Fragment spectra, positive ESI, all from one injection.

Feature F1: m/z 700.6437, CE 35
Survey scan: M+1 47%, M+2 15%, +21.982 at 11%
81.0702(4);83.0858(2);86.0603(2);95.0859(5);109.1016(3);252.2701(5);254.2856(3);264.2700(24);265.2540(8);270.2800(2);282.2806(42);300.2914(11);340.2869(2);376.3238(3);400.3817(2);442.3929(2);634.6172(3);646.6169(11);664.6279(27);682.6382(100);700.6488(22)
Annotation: Tentative composition C42H86NO6+. Another ion of the same compound would help confirm this. It comes off at 568 s.

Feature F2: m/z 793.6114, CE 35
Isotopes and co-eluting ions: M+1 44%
89.0593(10);93.0695(15) [C7H9+];95.0851(24) [C7H11+];107.0852(12) [C8H11+];109.1008(29) [C8H13+];119.0852(10) [C9H11+];121.1007(23) [C9H13+];123.1162(13) [C9H15+];133.0854(8);133.1006(10);135.1164(19) [C10H15+];137.1325(10) [C10H17+];147.1165(16) [C11H15+];149.1321(13) [C11H17+];159.1164(9) [C12H15+];163.1477(10) [C12H19+];177.1633(10) [C13H21+];189.1635(12) [C14H21+];197.0803(100) [C10H13O4+];235.0963(16) [C13H15O4+];237.1119(19) [C13H17O4+];263.1272(18) [C15H19O4+];365.3528(31);493.3882(55) [C30H53O5+];494.3919(92);603.5344(11) [C39H71O4+];604.5367(30);793.6135(41) [C49H86KO5+ (precursor)]
Annotation: Tentative composition C49H86KO5+. Another ion of the same compound would help confirm this. It comes off at 568 s.

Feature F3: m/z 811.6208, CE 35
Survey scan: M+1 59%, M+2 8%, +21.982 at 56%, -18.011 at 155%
93.0695(29) [C7H9+];95.0851(75) [C7H11+];107.0852(37) [C8H11+];109.1008(65) [C8H13+];119.0851(30) [C9H11+];121.1007(50) [C9H13+];123.1163(60) [C9H15+];133.1009(22);135.1164(47) [C10H15+];145.1008(24) [C11H13+];147.1163(43) [C11H15+];149.1320(49) [C11H17+];159.1163(40) [C12H15+];161.1320(34) [C12H17+];163.1477(30) [C12H19+];173.1317(23) [C13H17+];175.1483(29) [C13H19+];177.1634(41) [C13H21+];183.0647(100) [C9H11O4+];189.1631(22) [C14H21+];197.0802(59) [C10H13O4+];203.0697(60) [C12H11O3+];221.0804(65) [C12H13O4+];235.0958(53) [C13H15O4+];247.1318(26) [C15H19O3+];261.1115(40) [C15H17O4+];747.5679(22) [C47H80KO4+ (loss of C2H8O2)];779.5951(46) [C48H84KO5+ (loss of CH4O)]
Annotation: Tentative composition C49H88KO6+. Another ion of the same compound would help confirm this. It comes off at 569 s.

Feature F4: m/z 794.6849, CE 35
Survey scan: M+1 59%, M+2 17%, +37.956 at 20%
95.0851(34) [C7H11+];105.0696(12) [C8H9+];107.0851(20) [C8H11+];109.1008(15) [C8H13+];110.1039(7);121.1011(8) [C9H13+];123.1162(10) [C9H15+];128.9444(9);133.1006(9);136.9122(8);149.1320(23) [C11H17+];161.1326(12) [C12H17+];197.0805(100) [C10H13O4+];210.7802(11);235.0958(21) [C13H15O4+];237.1114(19) [C13H17O4+];257.2271(11);263.1270(12) [C15H19O4+];340.7124(11);365.3526(32);366.3561(34);422.9028(12);448.6586(12);457.0290(12);493.3859(16) [C30H53O5+];494.3917(45);495.3950(33);605.5394(19)
Annotation: Tentative composition C48H92NO7+. It comes off at 569 s.

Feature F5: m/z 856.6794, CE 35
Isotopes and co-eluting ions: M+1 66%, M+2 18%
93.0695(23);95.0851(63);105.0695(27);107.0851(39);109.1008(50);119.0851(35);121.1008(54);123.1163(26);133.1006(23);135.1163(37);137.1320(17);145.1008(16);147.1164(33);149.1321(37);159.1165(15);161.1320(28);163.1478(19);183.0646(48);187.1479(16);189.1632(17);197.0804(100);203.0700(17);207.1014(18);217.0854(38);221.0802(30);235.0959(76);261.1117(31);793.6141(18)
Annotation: Fragments with one fitting formula: 163.1478 C12H19+, 161.1320 C12H17+, 159.1165 C12H15+, 149.1321 C11H17+, 147.1164 C11H15+, 145.1008 C11H13+, 137.1320 C10H17+, 135.1163 C10H15+, 123.1163 C9H15+, 121.1008 C9H13+, 119.0851 C9H11+, 109.1008 C8H13+, 107.0851 C8H11+, 105.0695 C8H9+, 95.0851 C7H11+, 93.0695 C7H9+. It comes off at 570 s.

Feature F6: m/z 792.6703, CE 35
87.0437(4);89.0593(15);95.0851(5) [C7H11+];97.1009(2);109.1007(9) [C8H13+];121.1008(3);133.0854(13);134.0887(2);155.1061(2);173.1165(3);177.1116(5);221.1383(3);247.2416(2);265.2518(4);493.3458(3);493.3882(100) [C30H53O5+];493.4312(2);519.4027(3);603.5334(38) [C39H71O4+]
Annotation: Likely formula C48H86O7 ([M+NH4]+, ion C48H90NO7+). Likely class: Glycerolipids. The spectrum may be mixed. It comes off at 570 s.

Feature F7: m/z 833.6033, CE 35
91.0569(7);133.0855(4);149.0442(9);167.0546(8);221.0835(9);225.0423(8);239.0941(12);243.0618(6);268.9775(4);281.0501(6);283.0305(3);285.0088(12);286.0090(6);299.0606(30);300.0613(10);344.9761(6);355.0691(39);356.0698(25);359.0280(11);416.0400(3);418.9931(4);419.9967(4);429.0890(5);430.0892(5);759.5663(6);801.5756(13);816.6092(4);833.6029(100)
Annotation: Neutral losses: CH4O to 801.5756. Fragments with one fitting formula: 149.0442 C5H9O5+. The spectrum may be mixed. It comes off at 571 s.

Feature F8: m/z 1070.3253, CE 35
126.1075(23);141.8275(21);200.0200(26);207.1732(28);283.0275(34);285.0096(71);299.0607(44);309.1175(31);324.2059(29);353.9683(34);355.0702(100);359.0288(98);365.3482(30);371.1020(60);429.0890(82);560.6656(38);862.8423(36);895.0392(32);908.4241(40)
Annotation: Likely siloxane background ion. A better scan would help confirm this. It comes off at 571 s.

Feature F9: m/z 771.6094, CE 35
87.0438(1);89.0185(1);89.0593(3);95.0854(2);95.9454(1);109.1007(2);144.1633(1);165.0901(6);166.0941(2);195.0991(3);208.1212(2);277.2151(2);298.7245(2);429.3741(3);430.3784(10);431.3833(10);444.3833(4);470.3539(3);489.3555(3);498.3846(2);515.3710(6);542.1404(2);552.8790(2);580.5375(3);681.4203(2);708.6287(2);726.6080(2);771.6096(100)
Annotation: Fragments with one fitting formula: 109.1007 C8H13+, 95.0854 C7H11+, 89.0593 C4H9O2+, 87.0438 C4H7O2+. It comes off at 571 s.

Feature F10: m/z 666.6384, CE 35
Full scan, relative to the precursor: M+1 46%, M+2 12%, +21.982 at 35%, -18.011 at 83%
81.0695(3);83.0850(3);87.0437(7) [C4H7O2+];89.0593(16);95.0852(5) [C7H11+];97.1008(3);109.1012(3);133.0853(5);163.1282(3);177.1116(3);252.2677(3);262.2523(3);264.2679(18) [C18H34N+];265.2524(5) [C18H33O+];270.2791(4);274.1268(2);280.2625(8) [C18H34NO+];282.2783(24) [C18H36NO+];300.2887(15) [C18H38NO2+];311.2943(4);318.2998(7) [C18H40NO3+];533.4268(3);630.6158(17) [C42H80NO2+ (loss of 2 H2O)];644.2621(3);648.5640(3);648.6275(100) [C42H82NO3+ (loss of H2O)];666.6373(38) [C42H84NO4+ (precursor)]
Annotation: Tentatively the lipid Cer 42:1;O3 (C42H83NO4, [M+H]+). It comes off at 572 s.

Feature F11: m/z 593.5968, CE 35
74.9607(3);85.1008(11) [C6H13+];86.0648(3);87.0438(12) [C4H7O2+];89.0594(83);97.1008(5) [C7H13+];124.0522(3);133.0856(58);155.0988(6);175.0962(3);177.1118(28);199.1249(9);221.1384(11);275.8306(3);285.8778(4);309.3258(28) [C20H41N2+];310.3099(100) [C20H40NO+];327.3362(18) [C20H43N2O+];386.1028(3);483.8554(4);593.5967(25) [C38H77N2O2+ (precursor)]
Annotation: [M+H]+ of C38H76N2O2; a weak lead is CCCCCCCCCCCCCCCCCC(=O)NCCNC(=O)CCCCCCCCCCCCCCCCC or something close to it. Likely class: Fatty Acyls. The spectrum may be mixed. It comes off at 572 s.
Possible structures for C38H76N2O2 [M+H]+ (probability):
CCCCCCCCCCCCCCCCCC(=O)NCCNC(=O)CCCCCCCCCCCCCCCCC (63%)
none of these (37%)

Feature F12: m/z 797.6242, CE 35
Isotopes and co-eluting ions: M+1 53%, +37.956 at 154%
89.0594(4);90.0228(1);93.0227(1);95.0852(2) [C7H11+];109.1009(2) [C8H13+];151.1980(2);153.9591(3);195.0989(4) [C9H16NaO3+];224.8177(3);228.2033(3);244.0441(3);351.3005(20);377.0168(3);485.1391(3);511.7079(3);515.3713(10) [C32H51O5+];625.5151(4);779.6462(3);797.6268(100) [C48H86NaO7+ (precursor)]
Annotation: Tentative composition C48H86NaO7+. It comes off at 572 s.

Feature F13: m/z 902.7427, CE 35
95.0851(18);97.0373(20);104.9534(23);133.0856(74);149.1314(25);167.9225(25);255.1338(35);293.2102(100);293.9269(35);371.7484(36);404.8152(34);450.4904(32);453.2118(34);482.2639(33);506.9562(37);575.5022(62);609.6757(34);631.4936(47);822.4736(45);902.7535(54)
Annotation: Composition C55H100NO8+; not identified further. A better scan would help confirm this. The spectrum may be mixed. It comes off at 573 s.

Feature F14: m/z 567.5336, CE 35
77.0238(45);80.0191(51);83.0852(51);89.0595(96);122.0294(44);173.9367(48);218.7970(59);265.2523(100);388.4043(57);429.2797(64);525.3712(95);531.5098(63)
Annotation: Tentative composition C36H71O4+. It comes off at 573 s.

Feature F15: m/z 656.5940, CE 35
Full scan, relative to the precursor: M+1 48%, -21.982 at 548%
83.0852(1) [C6H11+];85.1009(1) [C6H13+];87.0437(1) [C4H7O2+];89.0593(4);133.0854(2);164.1528(1);168.0933(1);177.1122(1);180.0694(1);228.1953(1) [C13H26NO2+];264.2680(1) [C18H34N+];282.2787(2) [C18H36NO+];285.7704(1);300.2890(1) [C18H38NO2+];313.3085(1) [C20H41O2+];341.2093(1);355.3615(1);434.4450(1);538.0884(1);620.5958(1);638.6058(5);639.5054(1);656.5941(100) [C41H79NNaO3+ (precursor)]
Annotation: Composition C41H79NNaO3+; not identified further. Likely class: Sphingolipids. Another ion of the same compound would help confirm this. It comes off at 574 s.

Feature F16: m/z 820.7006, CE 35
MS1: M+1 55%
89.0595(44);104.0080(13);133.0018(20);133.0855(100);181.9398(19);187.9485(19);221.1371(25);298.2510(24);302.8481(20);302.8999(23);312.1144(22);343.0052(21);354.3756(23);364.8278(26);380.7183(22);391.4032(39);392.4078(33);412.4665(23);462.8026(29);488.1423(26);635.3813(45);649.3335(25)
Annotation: Composition C50H94NO7+; not identified further. A better scan would help confirm this. It comes off at 574 s.

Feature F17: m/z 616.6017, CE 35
81.0693(3);82.0646(7) [C5H8N+];83.0847(3);83.0909(2);85.1008(6) [C6H13+];87.0436(8) [C4H7O2+];89.0592(49);90.0626(6);95.0850(4);97.1008(5) [C7H13+];117.0905(7) [C6H13O2+];133.0853(33);134.0887(5);155.0982(4);177.1117(10);221.1377(4);238.2523(9) [C16H32N+];250.2523(100) [C17H32N+];252.2681(6) [C17H34N+];264.2680(89) [C18H34N+];268.2625(14) [C17H34NO+];281.1061(2);282.2785(12) [C18H36NO+];318.6929(3);339.3173(3);387.4510(2);598.5923(13) [C41H76NO+ (loss of H2O)];616.6025(35) [C41H78NO2+ (precursor)]
Annotation: Tentatively the lipid Cer 41:2;O2 (C41H79NO3, [M+H-H2O]+). The spectrum may be mixed. It comes off at 574 s.

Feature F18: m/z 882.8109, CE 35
95.0853(19) [C7H11+];96.9122(12);109.1009(17) [C8H13+];118.9954(13);127.9735(18) [C4O5+•];135.1165(15) [C10H15+];142.9795(17);157.8752(19);179.1796(19) [C13H23+];247.2416(26) [C18H31+];265.2522(73) [C18H33O+];283.2623(100) [C18H35O2+];529.4968(50);547.5061(29);600.5905(26) [C37H78NO4+];694.5906(24)
Annotation: Tentative composition C54H108NO7+. It comes off at 575 s.

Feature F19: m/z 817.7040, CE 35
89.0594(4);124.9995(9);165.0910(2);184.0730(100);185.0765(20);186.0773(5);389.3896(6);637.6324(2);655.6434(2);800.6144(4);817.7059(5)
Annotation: Probably SM 42:1;O2, C47H95N2O6P, as [M+H]+. The selected precursor is its M+2 isotope peak. It comes off at 575 s.

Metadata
Species: Homo sapiens
Instrument: Obitrap ID-X Tribrid
Sample metadata: clinical group: deceased body donor; time: 219 days post-mortem; material: tibial bone; decomposition stage: Skeletonised; method: reversed-phase C18, positive ESI, lipidomics
Data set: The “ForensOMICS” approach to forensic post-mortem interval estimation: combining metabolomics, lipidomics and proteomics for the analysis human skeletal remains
